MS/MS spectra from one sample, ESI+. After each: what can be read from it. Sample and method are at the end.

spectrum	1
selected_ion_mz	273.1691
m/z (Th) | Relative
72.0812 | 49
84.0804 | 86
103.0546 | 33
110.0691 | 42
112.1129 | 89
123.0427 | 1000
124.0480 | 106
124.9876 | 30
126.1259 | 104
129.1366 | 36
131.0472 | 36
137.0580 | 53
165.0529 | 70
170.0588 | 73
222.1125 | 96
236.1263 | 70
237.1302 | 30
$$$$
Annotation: By mass alone: 126.1259 C8H16N+, 84.0804 C5H10N+. Tentative formulas, best first: C15H21N4O+ (score 0.18, explains 65%). It comes off at 135 s.

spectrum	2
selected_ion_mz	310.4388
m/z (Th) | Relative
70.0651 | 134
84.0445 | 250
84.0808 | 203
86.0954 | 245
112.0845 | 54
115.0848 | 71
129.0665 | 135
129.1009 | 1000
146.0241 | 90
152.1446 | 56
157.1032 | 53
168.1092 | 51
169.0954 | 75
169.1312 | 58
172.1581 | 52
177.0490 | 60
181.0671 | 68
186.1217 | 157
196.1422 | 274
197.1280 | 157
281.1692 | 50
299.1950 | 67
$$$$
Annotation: By mass alone: 86.0954 C5H12N+, 84.0808 C5H10N+, 84.0445 C4H6NO+, 70.0651 C4H8N+. Commonly read as 86.0954 (leucine or isoleucine immonium), 84.0808 (lysine or pipecolate immonium), 84.0445 (glutamate or glutamine fragment), though other structures fit. It comes off at 134 s.

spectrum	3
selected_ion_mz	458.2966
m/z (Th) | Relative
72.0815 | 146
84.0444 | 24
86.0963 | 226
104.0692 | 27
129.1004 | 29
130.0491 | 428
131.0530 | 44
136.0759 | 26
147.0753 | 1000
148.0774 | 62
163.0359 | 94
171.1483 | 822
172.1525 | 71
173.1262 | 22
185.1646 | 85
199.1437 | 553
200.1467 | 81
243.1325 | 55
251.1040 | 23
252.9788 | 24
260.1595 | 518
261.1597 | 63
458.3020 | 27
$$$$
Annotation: [M+H]+ of C21H39N5O6; a weak lead is CCC(C)C(NC(=O)C(NC(=O)C(N)C(C)C)C(C)C)C(=O)NC(CCC(N)=O)C(=O)O or something close to it. It comes off at 131 s.
Structure candidates for C21H39N5O6 [M+H]+, most likely first: 0.30 CCC(C)C(NC(=O)C(NC(=O)C(N)C(C)C)C(C)C)C(=O)NC(CCC(N)=O)C(=O)O | 0.11 CC(C)CC(NC(=O)C(NC(=O)C(N)C(C)C)C(C)C)C(=O)NC(CCC(N)=O)C(=O)O (in silico) | 0.59 none of these

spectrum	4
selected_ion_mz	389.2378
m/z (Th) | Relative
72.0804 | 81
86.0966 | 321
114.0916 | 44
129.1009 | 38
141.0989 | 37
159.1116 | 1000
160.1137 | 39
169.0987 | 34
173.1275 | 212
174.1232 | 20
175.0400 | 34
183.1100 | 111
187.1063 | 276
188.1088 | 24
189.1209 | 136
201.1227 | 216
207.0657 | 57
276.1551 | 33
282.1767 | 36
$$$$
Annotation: C17H33N4O6+; most likely C17H32N4O6 as [M+H]+. No structure assigned. It comes off at 133 s.
Structure candidates for C17H32N4O6 [M+H]+, most likely first: 0.10 CCC(C)C(NC(=O)C(N)CO)C(=O)NC(C(=O)NC(C)C(=O)O)C(C)C | 0.05 CC(C)CC(N)C(=O)NC(CO)C(=O)NC(C(=O)NC(C)C(=O)O)C(C)C (in silico) | 0.03 CCC(C)C(N)C(=O)NC(CO)C(=O)NC(C(=O)NC(C)C(=O)O)C(C)C (in silico) | 0.82 none of these

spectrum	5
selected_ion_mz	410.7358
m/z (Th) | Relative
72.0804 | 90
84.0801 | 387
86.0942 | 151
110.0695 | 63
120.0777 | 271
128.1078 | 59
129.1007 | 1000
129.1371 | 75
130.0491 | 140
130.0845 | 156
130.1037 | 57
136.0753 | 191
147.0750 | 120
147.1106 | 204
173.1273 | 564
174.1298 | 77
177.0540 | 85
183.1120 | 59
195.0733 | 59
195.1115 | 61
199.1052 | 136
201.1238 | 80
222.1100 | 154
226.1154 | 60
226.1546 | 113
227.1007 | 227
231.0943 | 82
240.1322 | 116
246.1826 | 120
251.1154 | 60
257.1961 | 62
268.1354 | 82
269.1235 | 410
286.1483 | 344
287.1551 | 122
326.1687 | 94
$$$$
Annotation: By mass alone: 147.0750 C5H11N2O3+, 130.0491 C5H8NO3+, 129.1371 C7H17N2+, 84.0801 C5H10N+, 72.0804 C4H10N+. Commonly read as 84.0801 (lysine or pipecolate immonium), though other structures fit. It comes off at 145 s.

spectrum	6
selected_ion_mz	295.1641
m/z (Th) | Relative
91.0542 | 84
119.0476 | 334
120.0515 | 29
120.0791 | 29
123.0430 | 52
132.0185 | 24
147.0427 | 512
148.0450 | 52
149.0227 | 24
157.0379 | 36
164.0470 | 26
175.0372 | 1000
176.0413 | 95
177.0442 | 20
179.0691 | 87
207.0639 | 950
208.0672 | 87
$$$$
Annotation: Ion formula C15H23N2O4+; adduct and structure open. It comes off at 146 s.

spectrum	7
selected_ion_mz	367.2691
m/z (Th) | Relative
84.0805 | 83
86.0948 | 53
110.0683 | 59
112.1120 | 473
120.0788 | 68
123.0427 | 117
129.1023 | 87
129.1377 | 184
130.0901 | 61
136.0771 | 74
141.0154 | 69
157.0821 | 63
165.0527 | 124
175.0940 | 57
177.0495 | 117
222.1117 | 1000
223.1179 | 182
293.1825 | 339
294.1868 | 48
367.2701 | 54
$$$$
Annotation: [M+H]+ of C19H34N4O3; a weak lead is NCCCNCCCCNCCCNC(=O)CCc1ccc(O)c(O)c1 or something close to it. It comes off at 138 s.
Structure candidates for C19H34N4O3 [M+H]+, most likely first: 0.48 NCCCNCCCCNCCCNC(=O)CCc1ccc(O)c(O)c1 | 0.05 NCCCNCCCCN(CCCN)C(=O)CCc1ccc(O)c(O)c1 | 0.47 none of these

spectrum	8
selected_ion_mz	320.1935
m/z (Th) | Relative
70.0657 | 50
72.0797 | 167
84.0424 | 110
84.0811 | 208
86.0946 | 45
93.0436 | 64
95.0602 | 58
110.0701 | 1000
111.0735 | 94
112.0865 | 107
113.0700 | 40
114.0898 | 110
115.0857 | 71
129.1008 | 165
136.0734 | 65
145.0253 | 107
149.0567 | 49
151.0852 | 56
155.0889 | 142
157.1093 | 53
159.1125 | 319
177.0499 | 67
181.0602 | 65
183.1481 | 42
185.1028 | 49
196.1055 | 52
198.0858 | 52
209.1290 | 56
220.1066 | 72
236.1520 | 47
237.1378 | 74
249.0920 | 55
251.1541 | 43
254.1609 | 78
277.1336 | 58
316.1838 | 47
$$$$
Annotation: By mass alone: 115.0857 C5H11N2O+, 95.0602 C5H7N2+, 84.0811 C5H10N+, 72.0797 C4H10N+, 70.0657 C4H8N+. Commonly read as 84.0811 (lysine or pipecolate immonium), though other structures fit. It comes off at 141 s.

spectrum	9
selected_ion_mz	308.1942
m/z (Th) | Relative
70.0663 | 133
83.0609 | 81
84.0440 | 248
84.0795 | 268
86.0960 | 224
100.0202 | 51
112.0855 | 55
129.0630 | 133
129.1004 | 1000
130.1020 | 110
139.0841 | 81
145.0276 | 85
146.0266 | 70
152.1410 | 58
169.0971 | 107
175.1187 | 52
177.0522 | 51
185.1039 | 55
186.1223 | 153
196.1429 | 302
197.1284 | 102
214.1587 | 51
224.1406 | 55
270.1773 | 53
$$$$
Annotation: By mass alone: 86.0960 C5H12N+, 84.0795 C5H10N+, 84.0440 C4H6NO+, 83.0609 C4H7N2+. Commonly read as 86.0960 (leucine or isoleucine immonium), 84.0795 (lysine or pipecolate immonium), 84.0440 (glutamate or glutamine fragment), though other structures fit. Tentative formulas, best first: C16H26N3O3+ (score 0.09, explains 72%). It comes off at 135 s.

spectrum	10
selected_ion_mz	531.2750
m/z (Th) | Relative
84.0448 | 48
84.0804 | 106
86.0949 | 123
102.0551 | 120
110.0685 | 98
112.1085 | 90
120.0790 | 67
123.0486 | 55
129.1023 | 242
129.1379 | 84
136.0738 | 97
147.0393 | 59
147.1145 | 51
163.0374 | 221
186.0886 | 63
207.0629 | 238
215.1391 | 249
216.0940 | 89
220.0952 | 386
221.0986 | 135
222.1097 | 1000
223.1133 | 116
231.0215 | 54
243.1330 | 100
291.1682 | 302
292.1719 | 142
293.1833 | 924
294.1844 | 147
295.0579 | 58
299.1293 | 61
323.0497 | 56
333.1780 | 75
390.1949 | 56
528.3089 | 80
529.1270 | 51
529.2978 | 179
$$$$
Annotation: By mass alone: 129.1379 C7H17N2+, 102.0551 C4H8NO2+, 86.0949 C5H12N+, 84.0804 C5H10N+. It comes off at 150 s.

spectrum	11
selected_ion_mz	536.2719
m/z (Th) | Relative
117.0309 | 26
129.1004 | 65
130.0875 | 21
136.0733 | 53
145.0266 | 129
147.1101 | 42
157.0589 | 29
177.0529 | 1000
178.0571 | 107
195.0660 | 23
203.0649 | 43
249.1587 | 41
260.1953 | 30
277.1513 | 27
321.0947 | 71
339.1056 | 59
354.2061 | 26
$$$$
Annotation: Best ion formula, uncertain: C28H39N3NaO6+. This ion alone may not settle the call. It comes off at 148 s.

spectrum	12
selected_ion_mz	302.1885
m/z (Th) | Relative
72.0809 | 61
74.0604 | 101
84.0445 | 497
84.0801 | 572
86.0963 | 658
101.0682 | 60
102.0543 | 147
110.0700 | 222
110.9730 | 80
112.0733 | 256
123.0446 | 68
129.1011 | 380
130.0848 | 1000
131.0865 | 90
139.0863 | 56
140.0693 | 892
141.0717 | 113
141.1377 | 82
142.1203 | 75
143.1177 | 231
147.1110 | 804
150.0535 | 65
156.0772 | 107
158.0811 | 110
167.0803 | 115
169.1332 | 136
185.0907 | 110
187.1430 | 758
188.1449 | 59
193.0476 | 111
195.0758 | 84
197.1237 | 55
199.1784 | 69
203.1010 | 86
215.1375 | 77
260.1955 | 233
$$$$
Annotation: By mass alone: 147.1110 C6H15N2O2+, 102.0543 C4H8NO2+, 86.0963 C5H12N+, 84.0801 C5H10N+, 84.0445 C4H6NO+. Commonly read as 86.0963 (leucine or isoleucine immonium), 84.0801 (lysine or pipecolate immonium), 84.0445 (glutamate or glutamine fragment), though other structures fit. Tentative formulas, best first: C14H28N3O2S+ (score 0.13, explains 82%). It comes off at 143 s.

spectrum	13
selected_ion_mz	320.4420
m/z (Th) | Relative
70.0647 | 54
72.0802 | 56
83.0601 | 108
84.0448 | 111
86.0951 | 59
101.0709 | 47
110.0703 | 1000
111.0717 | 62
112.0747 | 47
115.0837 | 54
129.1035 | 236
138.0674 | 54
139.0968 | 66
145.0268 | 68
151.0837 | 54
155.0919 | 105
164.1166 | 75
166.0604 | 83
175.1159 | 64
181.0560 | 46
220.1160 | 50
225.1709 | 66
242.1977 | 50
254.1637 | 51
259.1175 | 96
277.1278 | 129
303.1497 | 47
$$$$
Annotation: By mass alone: 86.0951 C5H12N+, 84.0448 C4H6NO+, 83.0601 C4H7N2+, 72.0802 C4H10N+, 70.0647 C4H8N+. It comes off at 135 s.

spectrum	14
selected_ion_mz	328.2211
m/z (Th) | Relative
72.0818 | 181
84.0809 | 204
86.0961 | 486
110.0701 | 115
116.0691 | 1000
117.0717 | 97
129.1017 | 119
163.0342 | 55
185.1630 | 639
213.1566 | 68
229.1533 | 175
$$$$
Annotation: [M+H]+ of C16H29N3O4; a weak lead is Leu-Val-Pro, CC(C)CC(N)C(=O)NC(C(=O)N1CCCC1C(=O)O)C(C)C or something close to it. Class: Carboxylic acids and derivatives. It comes off at 148 s.
Structure candidates for C16H29N3O4 [M+H]+, most likely first: 0.10 Ile-Val-Pro, CCC(C)C(N)C(=O)NC(C(=O)N1CCCC1C(=O)O)C(C)C | 0.08 Val-Ile-Pro, CCC(C)C(NC(=O)C(N)C(C)C)C(=O)N1CCCC1C(=O)O | 0.06 Leu-Val-Pro, CC(C)CC(N)C(=O)NC(C(=O)N1CCCC1C(=O)O)C(C)C | 0.04 Val-Leu-Pro, CC(C)CC(NC(=O)C(N)C(C)C)C(=O)N1CCCC1C(=O)O | 0.72 none of these

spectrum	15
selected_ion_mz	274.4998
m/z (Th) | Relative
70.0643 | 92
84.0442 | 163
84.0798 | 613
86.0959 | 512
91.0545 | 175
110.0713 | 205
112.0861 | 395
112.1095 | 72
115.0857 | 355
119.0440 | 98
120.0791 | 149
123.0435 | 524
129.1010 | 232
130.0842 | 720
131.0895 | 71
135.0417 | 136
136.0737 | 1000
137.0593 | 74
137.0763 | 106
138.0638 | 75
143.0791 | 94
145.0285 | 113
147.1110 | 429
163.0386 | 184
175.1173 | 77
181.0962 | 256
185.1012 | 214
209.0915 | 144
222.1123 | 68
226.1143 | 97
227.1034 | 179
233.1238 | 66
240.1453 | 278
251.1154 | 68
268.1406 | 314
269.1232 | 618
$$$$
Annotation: By mass alone: 70.0643 C4H8N+. It comes off at 146 s.

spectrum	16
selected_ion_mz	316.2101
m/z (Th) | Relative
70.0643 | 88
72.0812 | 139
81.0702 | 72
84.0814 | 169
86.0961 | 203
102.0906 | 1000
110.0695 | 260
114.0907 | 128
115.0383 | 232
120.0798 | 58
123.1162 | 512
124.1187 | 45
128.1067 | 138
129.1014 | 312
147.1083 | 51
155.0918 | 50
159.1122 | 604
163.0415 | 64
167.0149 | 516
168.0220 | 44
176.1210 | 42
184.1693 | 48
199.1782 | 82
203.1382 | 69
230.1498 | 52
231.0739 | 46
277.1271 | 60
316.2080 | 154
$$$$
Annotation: C16H30NO5+; most likely C16H29NO5 as [M+H]+. No structure assigned. This scan alone may not settle the call. It comes off at 140 s.
Structure candidates for C16H29NO5 [M+H]+, most likely first: 0.09 COC(=O)CCC(=O)OCCN1C(C)(C)CC(O)CC1(C)C | 0.03 CC1(C)CC(OC(=O)CCCC(=O)O)CC(C)(C)N1CCO (in silico) | 0.88 none of these

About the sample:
Organism or sample type: Solanum tuberosum
Instrument: maXis
Preparation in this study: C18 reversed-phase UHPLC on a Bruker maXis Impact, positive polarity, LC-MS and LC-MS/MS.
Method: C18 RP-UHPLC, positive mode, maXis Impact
Project: Food potato 2018
